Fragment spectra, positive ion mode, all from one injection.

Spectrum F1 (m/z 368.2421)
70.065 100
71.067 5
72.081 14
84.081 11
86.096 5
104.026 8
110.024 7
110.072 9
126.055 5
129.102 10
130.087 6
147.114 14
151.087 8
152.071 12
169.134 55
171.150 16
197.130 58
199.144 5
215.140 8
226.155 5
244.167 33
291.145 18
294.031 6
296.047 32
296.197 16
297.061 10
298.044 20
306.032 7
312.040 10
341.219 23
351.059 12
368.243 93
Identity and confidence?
By mass alone: 151.087 C8H11N2O+, 129.102 C6H13N2O+, 110.024 C5H4NO2+, 86.096 C5H12N+, 84.081 C5H10N+, 72.081 C4H10N+, 70.065 C4H8N+. Commonly read as 70.065 (proline immonium), though other structures fit. tR 76 s.

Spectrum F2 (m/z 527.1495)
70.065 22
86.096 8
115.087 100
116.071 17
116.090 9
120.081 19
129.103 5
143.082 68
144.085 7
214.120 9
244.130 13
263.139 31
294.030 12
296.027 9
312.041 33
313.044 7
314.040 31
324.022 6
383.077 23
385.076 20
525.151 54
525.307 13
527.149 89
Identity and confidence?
By mass alone: 143.082 C6H11N2O2+, 129.103 C6H13N2O+, 120.081 C8H10N+, 116.071 C5H10NO2+, 115.087 C5H11N2O+, 86.096 C5H12N+, 70.065 C4H8N+. Commonly read as 120.081 (phenylalanine immonium), 70.065 (proline immonium), though other structures fit. tR 145 s.

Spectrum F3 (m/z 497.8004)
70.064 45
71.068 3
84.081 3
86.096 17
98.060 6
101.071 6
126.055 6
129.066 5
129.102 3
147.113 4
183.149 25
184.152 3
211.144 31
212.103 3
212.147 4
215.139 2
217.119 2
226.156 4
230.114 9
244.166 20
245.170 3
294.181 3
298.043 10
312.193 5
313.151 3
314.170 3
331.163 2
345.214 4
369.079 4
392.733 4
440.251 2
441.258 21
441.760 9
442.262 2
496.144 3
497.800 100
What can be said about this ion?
By mass alone: 147.113 C6H15N2O2+, 129.102 C6H13N2O+, 129.066 C5H9N2O2+, 126.055 C6H8NO2+, 101.071 C4H9N2O+, 98.060 C5H8NO+, 86.096 C5H12N+, 84.081 C5H10N+. Commonly read as 86.096 (leucine or isoleucine immonium), though other structures fit. tR 224 s.

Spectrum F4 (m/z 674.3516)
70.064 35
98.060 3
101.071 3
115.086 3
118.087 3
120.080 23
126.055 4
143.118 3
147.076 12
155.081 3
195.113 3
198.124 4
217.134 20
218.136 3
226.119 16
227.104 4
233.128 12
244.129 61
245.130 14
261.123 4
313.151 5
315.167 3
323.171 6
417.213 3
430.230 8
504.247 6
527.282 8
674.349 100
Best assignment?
[M+H]+ of C32H47N7O9; a weak lead is CC(C)C(NC(=O)C(CO)NC(=O)C(CCC(N)=O)NC(=O)C1CCCN1C(=O)C1CCCN1C(=O)C(N)Cc1ccccc1)C(=O)O or something close to it. Likely class: Polypeptides. tR 243 s.
Fragment ions: m/z 70.064 C4H8N+; m/z 98.060 C5H8NO+; m/z 101.071 C4H9N2O+; m/z 115.086 C5H11N2O+; m/z 118.087 C5H12NO2+; m/z 120.080 C8H10N+; m/z 126.055 C6H8NO2+; m/z 143.118 C7H15N2O+; m/z 147.076 C5H11N2O3+; m/z 155.081 C7H11N2O2+; m/z 195.113 C10H15N2O2+; m/z 198.124 C9H16N3O2+; m/z 217.134 C13H17N2O+; m/z 226.119 C10H16N3O3+; m/z 227.104 C11H11N6+; m/z 233.128 C13H17N2O2+; m/z 244.129 C10H18N3O4+; m/z 261.123 C14H17N2O3+; m/z 313.151 C13H21N4O5+; m/z 315.167 C13H23N4O5+; m/z 323.171 C15H23N4O4+; m/z 430.230 C18H32N5O7+; m/z 527.282 C23H39N6O8+; m/z 674.349 C32H48N7O9+ precursor
Structure candidates for C32H47N7O9 [M+H]+, most likely first: CC(C)C(NC(=O)C(CO)NC(=O)C(CCC(N)=O)NC(=O)C1CCCN1C(=O)C1CCCN1C(=O)C(N)Cc1ccccc1)C(=O)O, p=27%; CC(N)C(=O)NC(C(=O)N1CCCC1C(=O)NC(Cc1ccc(O)cc1)C(=O)N1CCCC1C(=O)NC(CCC(N)=O)C(=O)O)C(C)C, p=5%; CC(C)C(NC(=O)C1CCCN1C(=O)C(N)Cc1ccccc1)C(=O)NC(CO)C(=O)N1CCCC1C(=O)NC(CCC(N)=O)C(=O)O (in silico), p=4%; not listed, p=64%

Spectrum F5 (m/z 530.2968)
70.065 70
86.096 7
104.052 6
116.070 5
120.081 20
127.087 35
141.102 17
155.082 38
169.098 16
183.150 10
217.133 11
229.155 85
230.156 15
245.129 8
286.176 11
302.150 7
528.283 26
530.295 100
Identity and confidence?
[M+H]+ of C27H39N5O6; a weak lead is CCC(C)C(NC(=O)C1CCCN1C(=O)CNC(=O)C1CCCN1C(=O)C(N)Cc1ccccc1)C(=O)O or something close to it. Likely class: Polypeptides. tR 263 s.
Fragment ions: m/z 70.065 C4H8N+; m/z 86.096 C5H12N+; m/z 120.081 C8H10N+; m/z 127.087 C6H11N2O+; m/z 141.102 C7H13N2O+; m/z 155.082 C7H11N2O2+; m/z 169.098 C8H13N2O2+; m/z 183.150 C10H19N2O+; m/z 217.133 C13H17N2O+; m/z 229.155 C11H21N2O3+; m/z 245.129 C14H17N2O2+; m/z 286.176 C13H24N3O4+; m/z 302.150 C16H20N3O3+; m/z 530.295 C27H40N5O6+ precursor
Structure candidates for C27H39N5O6 [M+H]+, most likely first: CCC(C)C(NC(=O)C1CCCN1C(=O)CNC(=O)C1CCCN1C(=O)C(N)Cc1ccccc1)C(=O)O, p=40%; CC(C)CC(NC(=O)C1CCCN1C(=O)CNC(=O)C1CCCN1C(=O)C(N)Cc1ccccc1)C(=O)O (in silico), p=4%; not listed, p=56%

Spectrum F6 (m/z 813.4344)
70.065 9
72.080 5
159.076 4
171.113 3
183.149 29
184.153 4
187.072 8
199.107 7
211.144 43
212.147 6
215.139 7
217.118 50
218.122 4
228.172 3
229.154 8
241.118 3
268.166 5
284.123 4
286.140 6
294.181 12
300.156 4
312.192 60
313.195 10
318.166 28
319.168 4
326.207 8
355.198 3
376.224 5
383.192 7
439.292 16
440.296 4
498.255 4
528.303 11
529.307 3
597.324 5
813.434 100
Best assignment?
Tentative composition C36H61N8O13+. tR 267 s.
Fragment ions: m/z 70.065 C4H8N+; m/z 72.080 C4H10N+; m/z 159.076 C6H11N2O3+; m/z 171.113 C8H15N2O2+; m/z 183.149 C10H19N2O+; m/z 187.072 C7H11N2O4+; m/z 199.107 C9H15N2O3+; m/z 211.144 C11H19N2O2+; m/z 215.139 C10H19N2O3+; m/z 217.118 C9H17N2O4+; m/z 228.172 C11H22N3O2+; m/z 229.154 C11H21N2O3+; m/z 241.118 C11H17N2O4+; m/z 268.166 C13H22N3O3+; m/z 284.123 C12H18N3O5+; m/z 294.181 C15H24N3O3+; m/z 300.156 C13H22N3O5+; m/z 312.192 C15H26N3O4+; m/z 326.207 C16H28N3O4+; m/z 813.434 C36H61N8O13+ precursor

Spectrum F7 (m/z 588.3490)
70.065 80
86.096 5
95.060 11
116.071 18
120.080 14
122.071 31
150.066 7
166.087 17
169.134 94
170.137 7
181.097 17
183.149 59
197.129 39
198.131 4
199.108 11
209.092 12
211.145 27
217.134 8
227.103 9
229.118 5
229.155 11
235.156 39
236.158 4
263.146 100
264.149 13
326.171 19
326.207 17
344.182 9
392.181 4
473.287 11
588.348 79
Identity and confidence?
C29H46N7O6+; most likely C29H45N7O6 as [M+H]+. No structure assigned. tR 276 s.
Fragment ions: m/z 70.065 C4H8N+; m/z 86.096 C5H12N+; m/z 95.060 C5H7N2+; m/z 116.071 C5H10NO2+; m/z 120.080 C8H10N+; m/z 122.071 C6H8N3+; m/z 150.066 C7H8N3O+; m/z 166.087 C9H12NO2+; m/z 169.134 C9H17N2O+; m/z 181.097 C9H13N2O2+; m/z 183.149 C10H19N2O+; m/z 197.129 C10H17N2O2+; m/z 199.108 C9H15N2O3+; m/z 209.092 C10H13N2O3+; m/z 211.145 C11H19N2O2+; m/z 217.134 C13H17N2O+; m/z 229.118 C10H17N2O4+; m/z 229.155 C11H21N2O3+; m/z 235.156 C12H19N4O+; m/z 263.146 C8H19N6O4+; m/z 326.207 C16H28N3O4+; m/z 392.181 C19H26N3O6+; m/z 473.287 C24H37N6O4+; m/z 588.348 C29H46N7O6+ precursor

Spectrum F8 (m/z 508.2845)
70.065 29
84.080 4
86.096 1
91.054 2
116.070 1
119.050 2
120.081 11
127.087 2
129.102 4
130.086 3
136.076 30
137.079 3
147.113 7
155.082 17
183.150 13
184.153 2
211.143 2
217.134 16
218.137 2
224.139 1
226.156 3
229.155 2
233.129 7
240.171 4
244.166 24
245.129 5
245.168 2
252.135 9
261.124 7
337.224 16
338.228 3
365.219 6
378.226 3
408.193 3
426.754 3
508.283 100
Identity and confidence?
By mass alone: 155.082 C7H11N2O2+, 147.113 C6H15N2O2+, 136.076 C8H10NO+, 130.086 C6H12NO2+, 129.102 C6H13N2O+, 127.087 C6H11N2O+, 120.081 C8H10N+, 91.054 C7H7+, 84.080 C5H10N+, 70.065 C4H8N+. Commonly read as 136.076 (tyrosine immonium), 120.081 (phenylalanine immonium), 70.065 (proline immonium), though other structures fit. Formula candidates: C26H42N3O5S+ (score 0.42, explains 97%). tR 315 s.

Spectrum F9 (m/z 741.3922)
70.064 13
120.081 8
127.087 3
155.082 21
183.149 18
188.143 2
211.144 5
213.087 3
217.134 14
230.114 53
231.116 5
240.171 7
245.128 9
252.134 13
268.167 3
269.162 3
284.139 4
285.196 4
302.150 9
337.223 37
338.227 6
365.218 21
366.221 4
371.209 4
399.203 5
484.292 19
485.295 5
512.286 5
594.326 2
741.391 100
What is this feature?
C36H53N8O9+; most likely C36H52N8O9 as [M+H]+. No structure assigned. tR 316 s.
Fragment ions: m/z 70.064 C4H8N+; m/z 120.081 C8H10N+; m/z 127.087 C6H11N2O+; m/z 155.082 C7H11N2O2+; m/z 183.149 C10H19N2O+; m/z 188.143 C13H18N+; m/z 211.144 C11H19N2O2+; m/z 217.134 C13H17N2O+; m/z 230.114 C9H16N3O4+; m/z 240.171 C12H22N3O2+; m/z 245.128 C14H17N2O2+; m/z 252.134 C12H18N3O3+; m/z 284.139 C16H18N3O2+; m/z 285.196 C18H25N2O+; m/z 302.150 C16H20N3O3+; m/z 337.223 C17H29N4O3+; m/z 741.391 C36H53N8O9+ precursor
Structure candidates for C36H52N8O9 [M+H]+, most likely first: CCC(C)C(NC(=O)C1CCCN1C(=O)CNC(=O)C1CCCN1C(=O)C(N)Cc1ccccc1)C(=O)N1CCCC1C(=O)NC(CC(N)=O)C(=O)O, p=47%; not listed, p=53%

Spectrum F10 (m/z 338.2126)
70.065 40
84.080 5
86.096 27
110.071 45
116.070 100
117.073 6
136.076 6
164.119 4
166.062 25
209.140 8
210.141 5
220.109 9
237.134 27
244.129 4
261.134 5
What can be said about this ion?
By mass alone: 136.076 C8H10NO+, 116.070 C5H10NO2+, 110.071 C5H8N3+, 86.096 C5H12N+. Commonly read as 110.071 (histidine immonium), 86.096 (leucine or isoleucine immonium), though other structures fit. tR 319 s.

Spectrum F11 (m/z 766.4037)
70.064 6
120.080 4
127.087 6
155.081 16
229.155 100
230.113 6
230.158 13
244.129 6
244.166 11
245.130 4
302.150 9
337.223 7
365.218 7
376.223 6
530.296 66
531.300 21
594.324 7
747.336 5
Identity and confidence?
By mass alone: 155.081 C7H11N2O2+, 127.087 C6H11N2O+. tR 338 s.

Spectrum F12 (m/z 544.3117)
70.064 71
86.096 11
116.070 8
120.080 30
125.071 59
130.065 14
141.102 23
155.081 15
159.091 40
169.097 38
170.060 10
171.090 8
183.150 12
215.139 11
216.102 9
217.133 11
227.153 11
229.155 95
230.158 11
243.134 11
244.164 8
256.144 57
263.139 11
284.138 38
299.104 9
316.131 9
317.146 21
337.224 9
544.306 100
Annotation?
By mass alone: 159.091 C10H11N2+, 141.102 C7H13N2O+, 130.065 C9H8N+, 125.071 C6H9N2O+, 120.080 C8H10N+, 86.096 C5H12N+. Commonly read as 159.091 (tryptophan immonium), 120.080 (phenylalanine immonium), though other structures fit. tR 338 s.

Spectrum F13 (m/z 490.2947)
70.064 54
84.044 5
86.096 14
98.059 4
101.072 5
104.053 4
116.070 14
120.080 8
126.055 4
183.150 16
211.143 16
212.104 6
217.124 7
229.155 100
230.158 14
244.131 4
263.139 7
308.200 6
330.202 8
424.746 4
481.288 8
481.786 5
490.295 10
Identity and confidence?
By mass alone: 116.070 C5H10NO2+, 86.096 C5H12N+. tR 343 s.

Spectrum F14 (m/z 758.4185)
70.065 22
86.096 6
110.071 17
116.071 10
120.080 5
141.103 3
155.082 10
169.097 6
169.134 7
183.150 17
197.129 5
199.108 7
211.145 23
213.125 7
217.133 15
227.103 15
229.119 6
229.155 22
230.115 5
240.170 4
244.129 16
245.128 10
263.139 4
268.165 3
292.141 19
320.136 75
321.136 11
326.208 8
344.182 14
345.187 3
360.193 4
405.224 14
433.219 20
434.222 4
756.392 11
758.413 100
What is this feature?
By mass alone: 169.097 C8H13N2O2+, 155.082 C7H11N2O2+, 120.080 C8H10N+, 116.071 C5H10NO2+, 110.071 C5H8N3+, 86.096 C5H12N+, 70.065 C4H8N+. Commonly read as 110.071 (histidine immonium), 70.065 (proline immonium), though other structures fit. tR 343 s.

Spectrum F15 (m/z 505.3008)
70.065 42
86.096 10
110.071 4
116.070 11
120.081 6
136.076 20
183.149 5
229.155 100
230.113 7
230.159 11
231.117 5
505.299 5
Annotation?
[M+H]+ of C26H40N4O6; a weak lead is CCC(C)C(NC(=O)C1CCCN1C(=O)C(NC(=O)C(N)Cc1ccc(O)cc1)C(C)CC)C(=O)O or something close to it. tR 344 s.
Fragment ions: m/z 70.065 C4H8N+; m/z 86.096 C5H12N+; m/z 110.071 C5H8N3+; m/z 116.070 C5H10NO2+; m/z 120.081 C8H10N+; m/z 136.076 C8H10NO+; m/z 183.149 C10H19N2O+; m/z 229.155 C11H21N2O3+; m/z 230.113 C9H16N3O4+; m/z 231.117 C18H15+; m/z 505.299 C26H41N4O6+ precursor

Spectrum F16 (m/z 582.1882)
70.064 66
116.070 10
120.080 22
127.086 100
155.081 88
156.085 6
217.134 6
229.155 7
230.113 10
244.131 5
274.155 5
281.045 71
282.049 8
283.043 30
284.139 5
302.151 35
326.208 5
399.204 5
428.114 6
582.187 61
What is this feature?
By mass alone: 155.081 C7H11N2O2+, 127.086 C6H11N2O+, 120.080 C8H10N+, 116.070 C5H10NO2+. Commonly read as 120.080 (phenylalanine immonium), though other structures fit. Formula candidates: C27H33N3NaO8S+ (score 0.12, explains 87%). tR 352 s.

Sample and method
Sample origin: Burkholderia thailandensis
Acquired on: impact II
Preparation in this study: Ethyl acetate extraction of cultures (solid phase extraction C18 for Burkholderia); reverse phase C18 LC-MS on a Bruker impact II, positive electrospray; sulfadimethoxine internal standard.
Material: bacterial culture extract
